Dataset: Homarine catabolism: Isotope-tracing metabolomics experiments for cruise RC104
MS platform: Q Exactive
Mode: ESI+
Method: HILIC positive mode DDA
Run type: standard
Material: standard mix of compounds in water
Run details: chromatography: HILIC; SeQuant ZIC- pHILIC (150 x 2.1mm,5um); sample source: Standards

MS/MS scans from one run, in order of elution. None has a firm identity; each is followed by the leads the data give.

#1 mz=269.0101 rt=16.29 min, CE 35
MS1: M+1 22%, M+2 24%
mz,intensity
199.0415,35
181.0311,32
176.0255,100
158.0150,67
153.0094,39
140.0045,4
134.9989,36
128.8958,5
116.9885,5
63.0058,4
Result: Likely metal adduct ion. (p = 0.51)

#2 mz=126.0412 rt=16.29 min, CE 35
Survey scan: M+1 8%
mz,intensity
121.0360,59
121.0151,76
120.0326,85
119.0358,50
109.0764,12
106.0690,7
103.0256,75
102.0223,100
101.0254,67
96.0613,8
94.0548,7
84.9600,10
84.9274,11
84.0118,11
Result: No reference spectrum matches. No formula scored well.

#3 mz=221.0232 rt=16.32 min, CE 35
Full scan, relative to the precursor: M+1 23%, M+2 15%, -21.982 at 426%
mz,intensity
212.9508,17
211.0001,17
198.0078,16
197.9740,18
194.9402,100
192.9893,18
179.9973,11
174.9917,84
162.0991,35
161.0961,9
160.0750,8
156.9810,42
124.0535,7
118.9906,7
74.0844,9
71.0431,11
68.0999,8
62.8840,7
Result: Likely inorganic or metal-containing ion. (p = 0.80)

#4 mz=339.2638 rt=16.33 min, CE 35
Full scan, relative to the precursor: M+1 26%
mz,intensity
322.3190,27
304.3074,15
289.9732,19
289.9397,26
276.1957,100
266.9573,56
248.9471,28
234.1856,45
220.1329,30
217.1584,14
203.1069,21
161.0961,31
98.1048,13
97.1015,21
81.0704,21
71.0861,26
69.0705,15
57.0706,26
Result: Tentative composition C19H35N2O3+.

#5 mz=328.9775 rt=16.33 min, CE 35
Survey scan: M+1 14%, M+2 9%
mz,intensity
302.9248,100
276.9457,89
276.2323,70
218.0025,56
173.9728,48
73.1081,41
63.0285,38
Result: Likely inorganic or metal-containing ion. A better scan would help confirm this. (p = 0.78)

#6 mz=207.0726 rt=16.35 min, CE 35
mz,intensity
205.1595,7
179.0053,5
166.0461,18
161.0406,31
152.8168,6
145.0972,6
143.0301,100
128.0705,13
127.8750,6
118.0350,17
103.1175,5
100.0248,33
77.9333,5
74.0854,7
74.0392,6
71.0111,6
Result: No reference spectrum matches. No formula scored well. Small ions: 128.0705 C6H10NO2+.

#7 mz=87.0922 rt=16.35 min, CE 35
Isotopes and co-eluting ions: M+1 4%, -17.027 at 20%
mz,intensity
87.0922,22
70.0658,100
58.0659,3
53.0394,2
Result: Likely formula C4H10N2 ([M+H]+, ion C4H11N2+). (p = 0.85).
Ranked candidates for C4H10N2 [M+H]+: 2-methylprop-1-ene-1,1-diamine, CC(C)=C(N)N: 11% | 1-imino-2-methylpropan-2-amine, CC(C)(N)C=N: 4% | but-3-ene-1,1-diamine, C=CCC(N)N: 4% | 2-(methylideneamino)propan-2-amine, C=NC(C)(C)N: 4% | pyrrolidin-3-amine, NC1CCNC1: 3% | not listed: 74%
Fragment ions: 87.0922 precursor | 70.0658 C4H8N+ (NH3 lost)

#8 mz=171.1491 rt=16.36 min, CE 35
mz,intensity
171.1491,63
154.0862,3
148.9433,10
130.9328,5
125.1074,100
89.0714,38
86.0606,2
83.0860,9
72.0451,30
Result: Likely formula C9H18N2O ([M+H]+, ion C9H19N2O+). (p = 0.80) The spectrum may be mixed.
Fragment ions: 171.1491 precursor | 125.1074 C7H13N2+ (C2H6O lost) | 89.0714 C3H9N2O+ (C6H10 lost) | 83.0860 C6H11+ (C3H8N2O lost) | 72.0451 C3H6NO+ (C6H13N lost)

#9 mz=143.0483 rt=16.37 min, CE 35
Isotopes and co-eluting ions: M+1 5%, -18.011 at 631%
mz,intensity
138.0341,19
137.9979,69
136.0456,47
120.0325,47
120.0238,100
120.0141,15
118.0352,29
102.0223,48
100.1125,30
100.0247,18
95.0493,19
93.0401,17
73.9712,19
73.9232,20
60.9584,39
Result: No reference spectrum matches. No formula scored well. Small ions: 95.0493 C6H7O+.

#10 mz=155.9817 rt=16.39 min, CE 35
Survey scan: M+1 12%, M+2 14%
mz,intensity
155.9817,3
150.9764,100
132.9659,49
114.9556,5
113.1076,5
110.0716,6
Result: Likely inorganic or metal-containing ion. (p = 0.80)

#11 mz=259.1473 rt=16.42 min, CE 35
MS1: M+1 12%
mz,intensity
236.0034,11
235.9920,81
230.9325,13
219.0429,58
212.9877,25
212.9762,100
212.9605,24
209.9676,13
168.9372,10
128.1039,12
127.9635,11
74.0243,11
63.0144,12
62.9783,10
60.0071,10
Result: Likely inorganic or metal-containing ion. A better scan would help confirm this. (p = 0.78)

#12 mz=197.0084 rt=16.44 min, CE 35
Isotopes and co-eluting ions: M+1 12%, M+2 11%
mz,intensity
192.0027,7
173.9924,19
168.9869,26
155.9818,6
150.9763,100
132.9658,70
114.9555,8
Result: Likely inorganic or metal-containing ion. (p = 0.80)

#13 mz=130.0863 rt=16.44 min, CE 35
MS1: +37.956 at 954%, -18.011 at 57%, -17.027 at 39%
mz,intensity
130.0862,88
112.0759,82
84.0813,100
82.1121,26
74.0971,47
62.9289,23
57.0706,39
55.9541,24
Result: Likely formula C6H11NO2 ([M+H]+, ion C6H12NO2+). A better scan would help confirm this. (p = 0.80).
Fragment ions: 130.0862 precursor | 112.0759 C6H10NO+ (H2O lost) | 84.0813 C5H10N+ (CH2O2 lost) | 74.0971 C4H12N+ (C2O2 lost) | 57.0706 C4H9+ (C2H3NO2 lost)

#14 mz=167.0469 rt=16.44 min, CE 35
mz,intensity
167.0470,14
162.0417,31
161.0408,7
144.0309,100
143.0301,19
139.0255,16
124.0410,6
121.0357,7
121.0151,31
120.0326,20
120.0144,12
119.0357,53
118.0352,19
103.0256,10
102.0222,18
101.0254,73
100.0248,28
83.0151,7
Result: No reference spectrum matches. No formula scored well. The spectrum may be mixed.

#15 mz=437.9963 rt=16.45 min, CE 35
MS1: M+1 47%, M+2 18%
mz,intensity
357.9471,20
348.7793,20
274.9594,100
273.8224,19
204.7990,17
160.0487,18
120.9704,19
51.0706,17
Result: Likely inorganic or metal-containing ion. (p = 0.65)

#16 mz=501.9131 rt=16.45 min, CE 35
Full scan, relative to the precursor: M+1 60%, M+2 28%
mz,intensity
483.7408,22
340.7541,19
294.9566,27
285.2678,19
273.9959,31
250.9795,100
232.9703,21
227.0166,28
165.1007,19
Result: Likely inorganic or metal-containing ion. (p = 0.80)

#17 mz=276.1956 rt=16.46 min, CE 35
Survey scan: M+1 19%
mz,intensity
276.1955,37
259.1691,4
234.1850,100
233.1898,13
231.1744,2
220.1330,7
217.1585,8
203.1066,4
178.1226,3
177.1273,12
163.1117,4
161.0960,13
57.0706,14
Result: The ion is C17H26NO2+.

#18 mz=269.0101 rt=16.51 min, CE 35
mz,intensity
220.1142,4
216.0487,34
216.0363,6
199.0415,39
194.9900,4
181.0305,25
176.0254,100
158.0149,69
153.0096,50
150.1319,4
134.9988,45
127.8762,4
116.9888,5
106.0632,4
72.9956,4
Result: Likely metal adduct ion. (p = 0.51)

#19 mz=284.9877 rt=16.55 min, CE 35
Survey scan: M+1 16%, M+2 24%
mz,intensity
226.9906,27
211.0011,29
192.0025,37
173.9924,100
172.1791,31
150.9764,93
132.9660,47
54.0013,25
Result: Likely inorganic or metal-containing ion. A better scan would help confirm this. (p = 0.78)

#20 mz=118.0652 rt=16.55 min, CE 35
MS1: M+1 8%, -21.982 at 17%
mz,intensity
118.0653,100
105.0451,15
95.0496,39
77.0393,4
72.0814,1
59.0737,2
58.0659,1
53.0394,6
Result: Tentative composition C8H8N+.

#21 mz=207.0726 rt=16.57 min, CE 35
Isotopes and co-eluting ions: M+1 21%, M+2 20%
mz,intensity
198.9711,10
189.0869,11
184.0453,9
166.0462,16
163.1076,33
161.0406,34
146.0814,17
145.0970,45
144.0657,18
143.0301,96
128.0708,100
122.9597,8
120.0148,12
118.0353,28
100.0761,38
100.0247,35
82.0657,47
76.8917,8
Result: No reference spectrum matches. No formula scored well. Small ions: 146.0814 C6H12NO3+, 144.0657 C6H10NO3+, 128.0708 C6H10NO2+, 100.0761 C5H10NO+.

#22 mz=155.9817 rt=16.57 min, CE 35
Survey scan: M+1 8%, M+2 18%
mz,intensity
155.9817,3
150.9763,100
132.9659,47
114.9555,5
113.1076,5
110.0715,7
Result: Likely inorganic or metal-containing ion. (p = 0.80)

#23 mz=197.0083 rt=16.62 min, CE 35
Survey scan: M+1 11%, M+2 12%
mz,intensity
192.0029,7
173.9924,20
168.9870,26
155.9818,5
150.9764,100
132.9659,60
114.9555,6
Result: Likely inorganic or metal-containing ion. (p = 0.80)

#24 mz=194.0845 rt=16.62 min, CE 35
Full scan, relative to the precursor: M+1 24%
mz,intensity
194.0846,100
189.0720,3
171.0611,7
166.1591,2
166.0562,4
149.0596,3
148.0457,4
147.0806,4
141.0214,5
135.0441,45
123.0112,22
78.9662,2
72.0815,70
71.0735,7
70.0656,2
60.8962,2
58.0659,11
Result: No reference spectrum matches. No formula scored well. Small ions: 72.0815 C4H10N+.

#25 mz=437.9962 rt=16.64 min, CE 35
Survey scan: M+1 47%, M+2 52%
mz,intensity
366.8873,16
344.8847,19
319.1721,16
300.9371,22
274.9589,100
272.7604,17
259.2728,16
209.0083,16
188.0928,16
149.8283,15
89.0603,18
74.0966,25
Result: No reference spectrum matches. No formula scored well. Small ions: 89.0603 C4H9O2+, 74.0966 C4H12N+.
